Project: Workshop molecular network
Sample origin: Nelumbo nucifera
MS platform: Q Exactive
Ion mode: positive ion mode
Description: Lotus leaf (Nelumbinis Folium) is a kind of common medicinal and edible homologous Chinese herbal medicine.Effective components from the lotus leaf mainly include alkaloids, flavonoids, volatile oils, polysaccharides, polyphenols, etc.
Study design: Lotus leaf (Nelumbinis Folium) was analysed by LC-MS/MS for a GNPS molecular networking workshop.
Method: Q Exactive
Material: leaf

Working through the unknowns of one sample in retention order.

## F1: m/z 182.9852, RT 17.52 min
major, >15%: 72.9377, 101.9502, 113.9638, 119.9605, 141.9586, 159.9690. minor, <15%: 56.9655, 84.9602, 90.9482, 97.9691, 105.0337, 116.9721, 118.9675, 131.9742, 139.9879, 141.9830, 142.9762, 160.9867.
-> Reads as inorganic or metal-containing ion. Confidence 0.80.

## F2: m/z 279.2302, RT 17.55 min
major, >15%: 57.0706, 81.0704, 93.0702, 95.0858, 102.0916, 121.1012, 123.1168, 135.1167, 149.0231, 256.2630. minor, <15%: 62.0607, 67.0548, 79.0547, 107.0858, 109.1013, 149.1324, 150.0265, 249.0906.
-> Low-mass fragments fit 149.1324 C11H17+, 135.1167 C10H15+, 123.1168 C9H15+, 121.1012 C9H13+, 109.1013 C8H13+, 107.0858 C8H11+, 95.0858 C7H11+, 79.0547 C6H7+.

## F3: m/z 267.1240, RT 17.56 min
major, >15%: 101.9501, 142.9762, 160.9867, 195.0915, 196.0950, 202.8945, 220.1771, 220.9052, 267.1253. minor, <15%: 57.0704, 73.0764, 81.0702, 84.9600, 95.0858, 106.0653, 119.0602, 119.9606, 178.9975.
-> Low-mass fragments fit 119.0602 C7H7N2+, 106.0653 C7H8N+, 95.0858 C7H11+, 81.0702 C6H9+, 73.0764 C3H9N2+.

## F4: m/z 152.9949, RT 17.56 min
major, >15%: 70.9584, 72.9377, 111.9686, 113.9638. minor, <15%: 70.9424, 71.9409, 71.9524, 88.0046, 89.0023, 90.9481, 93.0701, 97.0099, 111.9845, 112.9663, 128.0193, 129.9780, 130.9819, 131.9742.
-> Reads as inorganic or metal-containing ion. Confidence 0.80.

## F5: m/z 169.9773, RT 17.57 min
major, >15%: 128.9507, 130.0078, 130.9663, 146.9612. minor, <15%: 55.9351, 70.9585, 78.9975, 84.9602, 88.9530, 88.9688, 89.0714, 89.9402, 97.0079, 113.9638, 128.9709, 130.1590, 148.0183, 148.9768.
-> Likely iron adduct ion: FeC4H6N2O2+. Confidence 0.97.

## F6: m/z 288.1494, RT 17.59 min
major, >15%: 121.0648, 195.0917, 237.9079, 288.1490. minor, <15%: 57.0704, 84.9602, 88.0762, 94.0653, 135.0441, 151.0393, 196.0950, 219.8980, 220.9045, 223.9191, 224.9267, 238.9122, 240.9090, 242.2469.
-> Likely formula C19H17N3 ([M+H]+, ion C19H18N3+).

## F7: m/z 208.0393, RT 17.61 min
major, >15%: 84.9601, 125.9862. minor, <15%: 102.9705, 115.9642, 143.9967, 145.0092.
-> Reads as inorganic or metal-containing ion. Confidence 0.80.

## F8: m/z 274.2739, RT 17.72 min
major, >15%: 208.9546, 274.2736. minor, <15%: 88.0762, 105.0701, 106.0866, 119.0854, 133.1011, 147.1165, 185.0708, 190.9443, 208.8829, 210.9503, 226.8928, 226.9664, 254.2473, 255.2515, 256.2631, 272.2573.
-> Ion formula C16H36NO2+; adduct and structure open.

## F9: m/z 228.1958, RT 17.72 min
major, >15%: 55.0550 [C4H7+ loss of C9H19NO2], 67.0549 [C5H7+ loss of C8H19NO2], 69.0705 [C5H9+ loss of C8H17NO2], 81.0705 [C6H9+ loss of C7H17NO2], 83.0860 [C6H11+ loss of C7H15NO2], 95.0859 [C7H11+ loss of C6H15NO2], 97.1014 [C7H13+ loss of C6H13NO2], 99.0808 [C6H11O+ loss of C7H15NO], 103.9459, 105.9428, 109.1013 [C8H13+ loss of C5H13NO2], 123.9533, 128.9505, 142.1226 [C8H16NO+ loss of C5H10O], 163.9400, 164.9798, 175.1481 [C13H19+ loss of 2 H2O + NH3], 181.9502.
-> Ion formula C13H26NO2+; adduct and structure open. Confidence 0.98.

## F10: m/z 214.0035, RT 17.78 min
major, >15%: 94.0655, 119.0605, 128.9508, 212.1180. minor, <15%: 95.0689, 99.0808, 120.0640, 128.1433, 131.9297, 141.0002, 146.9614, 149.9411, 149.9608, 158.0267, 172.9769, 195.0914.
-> No confident match or formula.

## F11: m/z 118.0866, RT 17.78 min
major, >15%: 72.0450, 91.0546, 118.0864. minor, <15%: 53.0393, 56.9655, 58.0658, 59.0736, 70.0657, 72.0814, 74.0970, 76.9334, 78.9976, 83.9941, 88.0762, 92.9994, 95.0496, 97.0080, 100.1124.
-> Ion formula probably C5H12NO2+.

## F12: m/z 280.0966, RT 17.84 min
major, >15%: 57.0706, 81.0703, 95.0859, 149.0231 [C8H5O3+ loss of C9H9N], 219.0566, 249.0905, 280.0964 [C17H14NO3+ precursor]. minor, <15%: 67.0548 [C5H7+], 84.9600, 102.0917, 107.0857, 109.1013, 123.1164, 150.0266, 174.9011, 192.9112, 201.0464, 216.9502.
-> Ion formula probably C17H14NO3+. Confidence 0.60.

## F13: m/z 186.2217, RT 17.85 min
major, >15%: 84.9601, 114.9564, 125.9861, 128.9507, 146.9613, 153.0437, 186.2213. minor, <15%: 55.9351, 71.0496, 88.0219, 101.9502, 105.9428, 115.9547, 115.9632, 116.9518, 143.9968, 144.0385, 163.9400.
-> Reads as inorganic or metal-containing ion. Confidence 0.80.

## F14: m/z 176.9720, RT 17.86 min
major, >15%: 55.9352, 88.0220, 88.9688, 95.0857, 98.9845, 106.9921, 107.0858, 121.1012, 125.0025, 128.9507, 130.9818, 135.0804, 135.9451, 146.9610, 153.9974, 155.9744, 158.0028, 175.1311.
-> Neutral losses: CH2O to 146.9610.

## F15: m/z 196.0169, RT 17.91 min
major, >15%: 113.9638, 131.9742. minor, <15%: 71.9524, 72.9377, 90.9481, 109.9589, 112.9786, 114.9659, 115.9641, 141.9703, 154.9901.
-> Reads as inorganic or metal-containing ion. Confidence 0.80.

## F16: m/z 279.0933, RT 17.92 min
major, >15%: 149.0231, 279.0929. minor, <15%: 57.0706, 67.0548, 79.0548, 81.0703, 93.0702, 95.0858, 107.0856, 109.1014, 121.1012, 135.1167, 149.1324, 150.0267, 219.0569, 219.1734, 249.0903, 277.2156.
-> Ion formula probably C18H16OP+. This spectrum alone may not be enough to confirm it.

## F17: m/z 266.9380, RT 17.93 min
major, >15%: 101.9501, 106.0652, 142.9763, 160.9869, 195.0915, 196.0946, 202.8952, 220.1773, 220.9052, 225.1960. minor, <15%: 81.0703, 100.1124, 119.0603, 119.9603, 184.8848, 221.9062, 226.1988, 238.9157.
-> Unassigned.

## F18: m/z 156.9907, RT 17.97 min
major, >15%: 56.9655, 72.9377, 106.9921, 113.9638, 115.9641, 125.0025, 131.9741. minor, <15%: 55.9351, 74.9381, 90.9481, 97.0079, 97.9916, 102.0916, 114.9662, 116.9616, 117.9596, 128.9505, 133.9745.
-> Reads as inorganic or metal-containing ion. Confidence 0.80.

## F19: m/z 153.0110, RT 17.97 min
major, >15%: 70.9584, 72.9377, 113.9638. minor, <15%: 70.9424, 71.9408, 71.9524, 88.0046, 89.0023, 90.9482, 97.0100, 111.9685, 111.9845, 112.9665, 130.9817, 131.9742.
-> Reads as inorganic or metal-containing ion. Confidence 0.80.

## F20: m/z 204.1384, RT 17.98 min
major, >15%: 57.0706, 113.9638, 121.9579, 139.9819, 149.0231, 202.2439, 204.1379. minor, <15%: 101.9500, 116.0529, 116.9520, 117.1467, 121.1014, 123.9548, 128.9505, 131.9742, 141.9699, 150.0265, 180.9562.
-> Ion formula probably C13H18NO+. This spectrum alone may not be enough to confirm it. Some main peaks are unassigned, so the spectrum may be mixed.

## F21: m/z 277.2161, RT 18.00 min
major, >15%: 57.0705 [C4H9+], 67.0548 [C5H7+], 69.0705 [C5H9+], 79.0547 [C6H7+ loss of C12H22O2], 81.0703 [C6H9+ loss of C12H20O2], 83.0859 [C6H11+ loss of C12H18O2], 93.0702 [C7H9+ loss of C11H20O2], 95.0858 [C7H11+ loss of C11H18O2], 107.0857 [C8H11+ loss of C10H18O2], 109.1012 [C8H13+ loss of C10H16O2], 119.0855 [C9H11+ loss of C9H18O2], 121.1012 [C9H13+ loss of C9H16O2], 133.1010 [C10H13+ loss of C8H16O2], 135.1167 [C10H15+ loss of C8H14O2], 149.0231, 149.1323 [C11H17+ loss of C7H12O2], 235.1685, 277.2157 [C18H29O2+ precursor].
-> Ion formula C18H29O2+; adduct and structure open. Likely class: Fatty Acyls. Confidence 1.00.

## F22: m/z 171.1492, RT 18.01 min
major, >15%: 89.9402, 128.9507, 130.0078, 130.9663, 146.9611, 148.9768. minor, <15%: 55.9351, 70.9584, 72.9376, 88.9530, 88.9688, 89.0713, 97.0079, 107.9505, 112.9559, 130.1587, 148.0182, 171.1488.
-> Ion formula probably C9H19N2O+. This spectrum alone may not be enough to confirm it. Some main peaks are unassigned, so the spectrum may be mixed.

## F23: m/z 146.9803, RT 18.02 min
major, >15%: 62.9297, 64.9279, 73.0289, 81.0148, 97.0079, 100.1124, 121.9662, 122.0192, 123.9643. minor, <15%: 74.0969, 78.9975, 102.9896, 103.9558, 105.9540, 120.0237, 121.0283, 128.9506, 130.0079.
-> Unknown.

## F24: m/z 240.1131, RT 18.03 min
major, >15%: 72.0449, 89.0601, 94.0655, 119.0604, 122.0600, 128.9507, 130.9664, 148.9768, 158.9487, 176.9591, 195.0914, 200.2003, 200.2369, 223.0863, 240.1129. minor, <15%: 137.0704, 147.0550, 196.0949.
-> Likely formula C14H13N3O ([M+H]+, ion C14H14N3O+).

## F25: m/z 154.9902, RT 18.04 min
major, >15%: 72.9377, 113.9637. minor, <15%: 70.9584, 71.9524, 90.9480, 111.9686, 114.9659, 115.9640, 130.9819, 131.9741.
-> Reads as inorganic or metal-containing ion. Confidence 0.80.
